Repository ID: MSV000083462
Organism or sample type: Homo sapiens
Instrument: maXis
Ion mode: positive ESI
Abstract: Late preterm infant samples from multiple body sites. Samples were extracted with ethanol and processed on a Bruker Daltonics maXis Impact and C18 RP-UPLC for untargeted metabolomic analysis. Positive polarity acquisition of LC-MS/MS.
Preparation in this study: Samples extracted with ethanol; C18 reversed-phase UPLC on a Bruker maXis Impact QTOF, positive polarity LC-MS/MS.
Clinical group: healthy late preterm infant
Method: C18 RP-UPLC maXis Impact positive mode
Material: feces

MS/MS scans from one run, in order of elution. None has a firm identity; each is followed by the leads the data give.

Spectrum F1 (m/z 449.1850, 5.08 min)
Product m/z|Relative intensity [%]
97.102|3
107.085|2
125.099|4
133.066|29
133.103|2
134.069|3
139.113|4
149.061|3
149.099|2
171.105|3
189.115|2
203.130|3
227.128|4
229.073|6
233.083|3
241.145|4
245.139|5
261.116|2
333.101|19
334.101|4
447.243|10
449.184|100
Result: Small ions: 97.102 C7H13+. Formula: undetermined. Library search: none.

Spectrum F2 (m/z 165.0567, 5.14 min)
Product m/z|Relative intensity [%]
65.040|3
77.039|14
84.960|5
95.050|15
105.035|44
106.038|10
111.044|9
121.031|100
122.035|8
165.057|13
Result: Mass differences fit C2H4O2 to 105.035. Ion formula C9H9O3+; adduct and structure open. Much of the strong signal is not assigned to this ion.

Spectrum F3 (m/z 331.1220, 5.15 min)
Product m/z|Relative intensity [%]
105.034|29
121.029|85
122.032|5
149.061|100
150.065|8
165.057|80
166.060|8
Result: Ion C18H19O6+, likely [M+H]+ of C18H18O6; structure open. This scan alone may not settle the call.
Structure candidates for C18H18O6 [M+H]+, most likely first: O=C(OCCOCCOC(=O)c1ccc(O)cc1)c1ccccc1 (in silico) 0.14 | O=C(OCCOCCOC(=O)c1ccccc1O)c1ccccc1 (in silico) 0.05 | something else 0.81
